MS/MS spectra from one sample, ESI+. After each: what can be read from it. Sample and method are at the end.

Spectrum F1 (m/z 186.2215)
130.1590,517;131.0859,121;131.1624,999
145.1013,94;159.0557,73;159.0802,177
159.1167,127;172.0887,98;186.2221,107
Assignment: Composition C12H28N+; not identified further. Some main peaks are unassigned, so the spectrum may be mixed. It comes off at 231 s.

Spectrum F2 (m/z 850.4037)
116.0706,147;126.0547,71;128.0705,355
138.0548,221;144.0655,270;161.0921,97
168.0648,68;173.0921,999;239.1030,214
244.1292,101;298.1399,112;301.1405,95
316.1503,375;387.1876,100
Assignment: Likely formula C35H59N7O17 ([M+H]+, ion C35H60N7O17+). Estimated probability 0.88. It comes off at 245 s.
Fragment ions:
m/z 116.0706 C5H10NO2+
m/z 126.0547 C6H8NO2+
m/z 128.0705 C6H10NO2+
m/z 138.0548 C7H8NO2+
m/z 144.0655 C6H10NO3+
m/z 161.0921 C6H13N2O3+
m/z 168.0648 C8H10NO3+
m/z 173.0921 C7H13N2O3+
m/z 244.1292 C10H18N3O4+
m/z 298.1399 C13H20N3O5+
m/z 301.1405 C14H17N6O2+
m/z 316.1503 C13H22N3O6+
m/z 387.1876 C16H27N4O7+

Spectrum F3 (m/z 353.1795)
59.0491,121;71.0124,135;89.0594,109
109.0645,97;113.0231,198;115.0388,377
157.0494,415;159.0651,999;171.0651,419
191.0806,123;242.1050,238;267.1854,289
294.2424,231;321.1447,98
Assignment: Low-mass fragments fit 171.0651 C8H11O4+, 159.0651 C7H11O4+, 157.0494 C7H9O4+, 115.0388 C5H7O3+, 113.0231 C5H5O3+, 109.0645 C7H9O+, 89.0594 C4H9O2+, 71.0124 C3H3O2+, 59.0491 C3H7O+. It comes off at 369 s.

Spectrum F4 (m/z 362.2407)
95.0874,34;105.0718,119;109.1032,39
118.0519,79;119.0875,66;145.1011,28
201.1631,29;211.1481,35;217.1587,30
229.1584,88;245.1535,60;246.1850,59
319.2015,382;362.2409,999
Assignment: Composition C18H33N3NaO3+; not identified further. Another ion of the same compound would help confirm this. It comes off at 296 s.

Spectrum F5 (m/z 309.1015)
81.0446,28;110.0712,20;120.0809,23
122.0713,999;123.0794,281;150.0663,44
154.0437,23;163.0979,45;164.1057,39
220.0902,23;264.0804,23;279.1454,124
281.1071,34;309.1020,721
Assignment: [M+H]+ of C13H16N4O3S; best candidate, uncertain: cycotiamine, CC(=C1CCOC(=O)S1)N(C=O)Cc1cnc(C)nc1N. Estimated probability 0.53. It comes off at 93 s.
Possible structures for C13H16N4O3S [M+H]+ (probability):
cycotiamine, CC(=C1CCOC(=O)S1)N(C=O)Cc1cnc(C)nc1N (0.53)
other (0.47)
Fragment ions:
m/z 122.0713 C6H8N3+ loss of C7H9NO3S
m/z 123.0794 C6H9N3+•
m/z 150.0663 C7H8N3O+ loss of C6H9NO2S
m/z 163.0979 C8H11N4+ loss of C5H6O3S
m/z 309.1020 C13H17N4O3S+ precursor

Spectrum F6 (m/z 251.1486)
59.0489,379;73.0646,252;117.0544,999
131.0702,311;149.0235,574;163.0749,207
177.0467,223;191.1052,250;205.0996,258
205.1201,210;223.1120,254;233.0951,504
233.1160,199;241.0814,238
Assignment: Low-mass fragments fit 131.0702 C6H11O3+, 117.0544 C5H9O3+, 73.0646 C4H9O+, 59.0489 C3H7O+. It comes off at 361 s.

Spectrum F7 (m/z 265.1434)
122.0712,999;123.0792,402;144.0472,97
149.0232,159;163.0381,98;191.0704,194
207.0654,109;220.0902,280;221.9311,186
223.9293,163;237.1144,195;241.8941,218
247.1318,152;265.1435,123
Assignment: Likely formula C15H20O4 ([M+H]+, ion C15H21O4+). It comes off at 37 s.

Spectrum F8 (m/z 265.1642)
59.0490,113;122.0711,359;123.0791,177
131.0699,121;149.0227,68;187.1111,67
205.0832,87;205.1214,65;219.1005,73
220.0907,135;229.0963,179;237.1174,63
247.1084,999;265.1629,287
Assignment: Tentative composition C12H25O6+. This scan alone may not settle the call. It comes off at 403 s.

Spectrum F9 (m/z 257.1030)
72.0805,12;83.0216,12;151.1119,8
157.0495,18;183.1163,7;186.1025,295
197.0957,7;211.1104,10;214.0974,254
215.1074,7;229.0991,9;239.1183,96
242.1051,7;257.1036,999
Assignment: [M+H]+ of C13H12N4O2, probably Lumiflavin, Cc1cc2nc3c(O)nc(=O)nc-3n(C)c2cc1C. Likely class: Pteridines and derivatives. This scan alone may not settle the call. Estimated probability 0.77. It comes off at 336 s.
Possible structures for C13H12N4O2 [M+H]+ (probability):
Lumiflavin, Cc1cc2nc3c(O)nc(=O)nc-3n(C)c2cc1C (0.77)
other (0.23)
Fragment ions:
m/z 186.1025 C11H12N3+ loss of C2HNO2
m/z 214.0974 C12H12N3O+ loss of HNCO
m/z 257.1036 C13H13N4O2+ precursor

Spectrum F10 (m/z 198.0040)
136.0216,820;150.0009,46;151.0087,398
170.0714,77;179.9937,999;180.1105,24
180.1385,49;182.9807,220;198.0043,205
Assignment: Likely formula C8H7NOS2 ([M+H]+, ion C8H8NOS2+). Estimated probability 0.89. It comes off at 465 s.
Possible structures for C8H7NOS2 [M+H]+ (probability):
2-methylsulfinyl-1,3-benzothiazole, CS(=O)c1nc2ccccc2s1 (in silico) (0.21)
other (0.79)
Fragment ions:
m/z 136.0216 C7H6NS+ loss of CH2OS
m/z 150.0009 C7H4NOS+ loss of CH4S
m/z 151.0087 C7H5NOS+•
m/z 179.9937 C8H6NS2+ loss of H2O
m/z 182.9807 C7H5NOS2+•
m/z 198.0043 C8H8NOS2+ precursor

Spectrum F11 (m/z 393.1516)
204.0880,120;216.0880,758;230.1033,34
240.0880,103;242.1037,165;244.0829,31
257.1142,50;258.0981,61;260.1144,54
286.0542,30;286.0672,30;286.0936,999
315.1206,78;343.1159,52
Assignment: Tentative composition C16H21N6O6+. Estimated probability 0.61. It comes off at 242 s.
Possible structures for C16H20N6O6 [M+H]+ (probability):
COC(=O)NC(C(=O)OC)C(O)Cc1c(C)nc2n(C)c3nc[nH]c3c(=O)n12 (0.25)
COC(Cc1c(C)nc2n(C)c3nc[nH]c3c(=O)n12)C(NC(=O)CO)C(=O)O (in silico) (0.03)
other (0.72)
Fragment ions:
m/z 204.0880 C9H10N5O+ loss of C7H11NO5
m/z 216.0880 C10H10N5O+ loss of C6H11NO5
m/z 240.0880 C12H10N5O+ loss of C4H11NO5
m/z 242.1037 C12H12N5O+ loss of C4H9NO5
m/z 257.1142 C12H13N6O+ loss of C4H8O5
m/z 258.0981 C12H12N5O2+ loss of C4H9NO4
m/z 260.1144 C12H14N5O2+ loss of C4H7NO4
m/z 286.0936 C13H12N5O3+ loss of C3H9NO3
m/z 315.1206 C14H15N6O3+ loss of C2H6O3

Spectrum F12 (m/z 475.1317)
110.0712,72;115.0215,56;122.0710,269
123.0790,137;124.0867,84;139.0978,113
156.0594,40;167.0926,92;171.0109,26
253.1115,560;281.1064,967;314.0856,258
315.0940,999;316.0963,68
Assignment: Low-mass fragments fit 167.0926 C7H11N4O+, 139.0978 C6H11N4+, 124.0867 C6H10N3+, 122.0710 C6H8N3+, 110.0712 C5H8N3+. It comes off at 184 s.

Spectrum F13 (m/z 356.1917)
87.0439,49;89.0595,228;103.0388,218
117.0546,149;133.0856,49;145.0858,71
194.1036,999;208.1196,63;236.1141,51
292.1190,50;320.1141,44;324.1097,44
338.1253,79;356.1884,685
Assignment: Low-mass fragments fit 145.0858 C7H13O3+, 117.0546 C5H9O3+, 103.0388 C4H7O3+, 89.0595 C4H9O2+. It comes off at 241 s.

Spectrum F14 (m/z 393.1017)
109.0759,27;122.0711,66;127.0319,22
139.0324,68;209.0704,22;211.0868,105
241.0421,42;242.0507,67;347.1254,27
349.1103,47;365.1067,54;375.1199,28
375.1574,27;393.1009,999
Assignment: Ranked ion formulas (unconfirmed): C19H19ClFN2O4+ (score 0.19, explains 65%). Neutral losses: CO to 365.1067. Low-mass fragments fit 122.0711 C6H8N3+, 109.0759 C6H9N2+. It comes off at 177 s.

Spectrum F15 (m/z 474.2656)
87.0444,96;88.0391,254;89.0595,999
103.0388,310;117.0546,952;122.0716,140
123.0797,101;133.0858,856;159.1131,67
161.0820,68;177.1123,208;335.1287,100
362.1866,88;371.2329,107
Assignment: Low-mass fragments fit 161.0820 C8H9N4+, 159.1131 C7H15N2O2+, 133.0858 C6H13O3+, 122.0716 C6H8N3+, 117.0546 C5H9O3+, 103.0388 C4H7O3+, 89.0595 C4H9O2+, 88.0391 C3H6NO2+, 87.0444 C4H7O2+. It comes off at 357 s.

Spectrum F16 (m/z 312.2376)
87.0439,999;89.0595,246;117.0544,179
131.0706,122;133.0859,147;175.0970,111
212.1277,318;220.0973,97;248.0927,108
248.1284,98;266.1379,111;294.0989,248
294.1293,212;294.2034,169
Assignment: Low-mass fragments fit 89.0595 C4H9O2+, 87.0439 C4H7O2+. It comes off at 300 s.

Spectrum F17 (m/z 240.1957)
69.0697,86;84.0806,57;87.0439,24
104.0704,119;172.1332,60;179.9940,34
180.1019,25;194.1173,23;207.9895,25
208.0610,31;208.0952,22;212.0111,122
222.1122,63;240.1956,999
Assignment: Composition C14H26NO2+; not identified further. It comes off at 282 s.

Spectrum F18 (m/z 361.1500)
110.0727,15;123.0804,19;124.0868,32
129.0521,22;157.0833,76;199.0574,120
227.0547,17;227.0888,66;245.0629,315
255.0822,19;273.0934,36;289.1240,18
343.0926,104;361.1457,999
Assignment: Low-mass fragments fit 124.0868 C6H10N3+, 123.0804 C8H11O+. It comes off at 292 s.

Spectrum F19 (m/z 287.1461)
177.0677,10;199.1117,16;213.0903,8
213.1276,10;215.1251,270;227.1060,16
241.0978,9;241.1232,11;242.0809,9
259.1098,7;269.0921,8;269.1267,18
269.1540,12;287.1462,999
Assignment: Likely formula C12H24O6 ([M+Na]+, ion C12H24NaO6+). This scan alone may not settle the call. Estimated probability 0.89. It comes off at 415 s.
Possible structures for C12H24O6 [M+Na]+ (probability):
3-[2-[2-(2-propoxyethoxy)ethoxy]ethoxy]propanoic acid, CCCOCCOCCOCCOCCC(=O)O (0.21)
other (0.79)
Fragment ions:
m/z 215.1251 C9H20NaO4+ loss of C3H4O2
m/z 287.1462 C12H24NaO6+ precursor

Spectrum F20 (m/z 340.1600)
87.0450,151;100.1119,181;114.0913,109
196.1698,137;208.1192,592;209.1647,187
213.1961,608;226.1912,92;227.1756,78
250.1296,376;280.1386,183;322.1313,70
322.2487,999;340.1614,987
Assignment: Neutral losses: C2H4O2 to 280.1386. Low-mass fragments fit 114.0913 C6H12NO+, 100.1119 C6H14N+. It comes off at 324 s.

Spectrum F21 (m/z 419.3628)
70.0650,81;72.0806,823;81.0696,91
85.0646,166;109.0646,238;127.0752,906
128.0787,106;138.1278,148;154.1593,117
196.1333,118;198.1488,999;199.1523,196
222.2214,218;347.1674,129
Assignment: Ranked ion formulas (unconfirmed): C26H47N2O2+ (score 0.69, explains 81%). If C26H47N2O2+: main product ions: 222.2214 C15H28N+, 198.1488 C11H20NO2+, 196.1333 C11H18NO2+, 154.1593 C10H20N+, 138.1278 C9H16N+, 127.0752 C7H11O2+, 109.0646 C7H9O+, 85.0646 C5H9O+, 81.0696 C6H9+, 72.0806 C4H10N+, 70.0650 C4H8N+. It comes off at 427 s.

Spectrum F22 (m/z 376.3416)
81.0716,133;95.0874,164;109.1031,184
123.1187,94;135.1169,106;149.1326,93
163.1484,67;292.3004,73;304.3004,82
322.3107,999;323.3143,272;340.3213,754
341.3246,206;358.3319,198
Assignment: Ranked ion formulas (unconfirmed): C21H46NO4+ (score 0.93, explains 49%). If C21H46NO4+: main product ions: 358.3319 C21H44NO3+, 340.3213 C21H42NO2+, 322.3107 C21H40NO+, 304.3004 C21H38N+, 292.3004 C20H38N+, 163.1484 C12H19+, 149.1326 C11H17+, 135.1169 C10H15+. Neutral losses: H2O to 358.3319, 2 H2O to 340.3213, 3 H2O to 322.3107. It comes off at 521 s.

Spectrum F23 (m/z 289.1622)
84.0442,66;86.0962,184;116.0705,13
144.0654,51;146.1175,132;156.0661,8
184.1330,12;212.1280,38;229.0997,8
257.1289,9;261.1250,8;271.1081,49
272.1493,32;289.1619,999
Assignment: Low-mass fragments fit 146.1175 C7H16NO2+, 116.0705 C5H10NO2+, 86.0962 C5H12N+, 84.0442 C4H6NO+. It comes off at 290 s.

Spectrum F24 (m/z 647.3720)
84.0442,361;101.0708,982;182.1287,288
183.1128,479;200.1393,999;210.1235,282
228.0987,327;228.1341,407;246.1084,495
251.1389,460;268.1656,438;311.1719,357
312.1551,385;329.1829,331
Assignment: Low-mass fragments fit 101.0708 C4H9N2O+, 84.0442 C4H6NO+. It comes off at 180 s.

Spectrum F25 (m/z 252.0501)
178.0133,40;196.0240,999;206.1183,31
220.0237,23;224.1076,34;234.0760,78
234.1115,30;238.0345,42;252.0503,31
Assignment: Tentative composition C11H10NO6+. Another ion of the same compound would help confirm this. Estimated probability 0.79. It comes off at 325 s.
Fragment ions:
m/z 196.0240 C8H6NO5+ loss of C3H4O
m/z 238.0345 C10H8NO6+ loss of CH2
m/z 252.0503 C11H10NO6+ precursor

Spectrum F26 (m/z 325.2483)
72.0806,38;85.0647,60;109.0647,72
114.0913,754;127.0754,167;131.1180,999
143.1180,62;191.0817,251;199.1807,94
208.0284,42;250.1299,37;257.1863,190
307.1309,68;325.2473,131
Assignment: Likely formula C18H32N2O3 ([M+H]+, ion C18H33N2O3+). Estimated probability 0.84. It comes off at 310 s.
Fragment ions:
m/z 85.0647 C5H9O+
m/z 109.0647 C7H9O+
m/z 114.0913 C6H12NO+
m/z 127.0754 C7H11O2+ loss of C11H22N2O
m/z 131.1180 C6H15N2O+ loss of C12H18O2
m/z 143.1180 C7H15N2O+ loss of C11H18O2
m/z 199.1807 C11H23N2O+ loss of C7H10O2
m/z 257.1863 C13H25N2O3+ loss of C5H8
m/z 325.2473 C18H33N2O3+ precursor

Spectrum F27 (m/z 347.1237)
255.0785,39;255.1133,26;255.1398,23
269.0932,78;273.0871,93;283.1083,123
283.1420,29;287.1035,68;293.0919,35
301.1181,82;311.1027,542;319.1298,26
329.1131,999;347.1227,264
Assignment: Likely formula C17H18N2O6 ([M+H]+, ion C17H19N2O6+). Estimated probability 0.88. It comes off at 442 s.
Possible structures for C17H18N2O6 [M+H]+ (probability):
O=Cc1cc(CCC(=O)O)c(Cc2[nH]c(C=O)cc2CCC(=O)O)[nH]1 (0.20)
other (0.80)
Fragment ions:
m/z 273.0871 C14H13N2O4+ loss of C3H6O2
m/z 283.1083 C16H15N2O3+ loss of CH2O2 + H2O
m/z 287.1035 C15H15N2O4+ loss of C2H4O2
m/z 301.1181 C16H17N2O4+ loss of CH2O2
m/z 311.1027 C17H15N2O4+ loss of 2 H2O
m/z 329.1131 C17H17N2O5+ loss of H2O
m/z 347.1227 C17H19N2O6+ precursor

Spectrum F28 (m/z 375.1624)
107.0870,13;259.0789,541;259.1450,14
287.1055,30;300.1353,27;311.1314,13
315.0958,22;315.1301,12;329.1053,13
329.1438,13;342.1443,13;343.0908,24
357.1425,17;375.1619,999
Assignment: Ranked ion formulas (unconfirmed): C21H27O4S+ (score 0.10, explains 33%). It comes off at 370 s.

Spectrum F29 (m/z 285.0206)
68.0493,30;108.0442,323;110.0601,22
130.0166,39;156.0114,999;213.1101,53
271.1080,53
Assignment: [M+H]+ of C10H9ClN4O2S, probably Sulfachloropyridazine, Nc1ccc(S(=O)(=O)Nc2ccc(Cl)nn2)cc1. Estimated probability 0.90. It comes off at 389 s.
Possible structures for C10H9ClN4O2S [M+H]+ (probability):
Sulfachloropyridazine, Nc1ccc(S(=O)(=O)Nc2ccc(Cl)nn2)cc1 (0.90)
Sulfaclozine, Nc1ccc(S(=O)(=O)Nc2cncc(Cl)n2)cc1 (0.04)
other (0.06)
Fragment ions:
m/z 108.0442 C6H6NO+ loss of C4H4ClN3OS
m/z 156.0114 C6H6NO2S+ (*S(=O)(=O)c1ccc(N)cc1)

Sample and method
Source given for the study: environmental samples
Acquired on: Q Exactive
Preparation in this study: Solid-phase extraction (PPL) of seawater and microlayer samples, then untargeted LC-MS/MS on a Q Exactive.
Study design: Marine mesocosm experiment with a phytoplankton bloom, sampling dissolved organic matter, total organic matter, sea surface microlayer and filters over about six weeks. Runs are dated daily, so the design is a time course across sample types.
Setting: seaspray mesocosm
Material: total organic matter
Extract: solid-phase extraction (PPL)
Project: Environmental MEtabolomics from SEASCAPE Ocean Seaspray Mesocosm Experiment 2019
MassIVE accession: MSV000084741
